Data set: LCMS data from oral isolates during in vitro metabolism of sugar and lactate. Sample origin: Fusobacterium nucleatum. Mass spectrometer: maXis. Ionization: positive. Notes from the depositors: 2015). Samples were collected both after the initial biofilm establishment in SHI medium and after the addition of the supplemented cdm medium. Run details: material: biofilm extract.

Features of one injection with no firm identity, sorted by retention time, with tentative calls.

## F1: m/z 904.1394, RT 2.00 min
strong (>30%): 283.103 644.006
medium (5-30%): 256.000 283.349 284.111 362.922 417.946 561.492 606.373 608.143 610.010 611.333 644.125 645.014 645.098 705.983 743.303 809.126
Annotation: [M+Na]+ of C26H42N7O19P3S; best candidate, uncertain: Glutaryl-CoA, CC(C)(COP(=O)(O)OP(=O)(O)OCC1OC(n2cnc3c(N)ncnc32)C(O)C1OP(=O)(O)O)C(O)C(=O)NCCC(=O)NCCSC(=O)CCCC(=O)O. (p = 0.56)

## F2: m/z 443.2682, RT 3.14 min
strong (>30%): 233.126
medium (5-30%): 211.143 221.916 231.105 [C6H16N4NaO4+] 234.129 247.055 251.141 267.120 [C13H16N4NaO+] 288.924 303.116 355.150 367.940 401.220 [C19H30N4NaO4+ loss of C3H6] 402.365 409.059 425.884 430.146 441.287
Annotation: Composition C22H36N4NaO4+; not identified further. A better scan would help confirm this. (p = 0.94)

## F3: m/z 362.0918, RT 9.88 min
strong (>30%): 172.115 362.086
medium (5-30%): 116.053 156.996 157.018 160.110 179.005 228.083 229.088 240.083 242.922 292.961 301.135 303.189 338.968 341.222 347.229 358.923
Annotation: Candidate ion formulas, none certain: C14H20NO8S+ (score 0.12, explains 51%).

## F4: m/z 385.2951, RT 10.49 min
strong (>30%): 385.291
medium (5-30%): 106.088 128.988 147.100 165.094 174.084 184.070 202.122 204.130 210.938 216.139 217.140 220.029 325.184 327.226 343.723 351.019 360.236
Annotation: By mass alone: 106.088 C4H12NO2+.

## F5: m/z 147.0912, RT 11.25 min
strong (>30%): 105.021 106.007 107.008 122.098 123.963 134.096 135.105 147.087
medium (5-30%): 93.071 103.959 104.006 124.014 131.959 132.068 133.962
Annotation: By mass alone: 93.071 C7H9+.

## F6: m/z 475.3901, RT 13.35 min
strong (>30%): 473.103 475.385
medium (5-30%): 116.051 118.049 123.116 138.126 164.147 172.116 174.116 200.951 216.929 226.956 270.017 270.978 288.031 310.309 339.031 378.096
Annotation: By mass alone: 118.049 C4H8NO3+.

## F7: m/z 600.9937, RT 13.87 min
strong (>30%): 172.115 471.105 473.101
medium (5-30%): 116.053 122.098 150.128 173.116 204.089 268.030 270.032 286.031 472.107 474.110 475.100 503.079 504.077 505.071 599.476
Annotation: By mass alone: 150.128 C10H16N+, 122.098 C8H12N+.
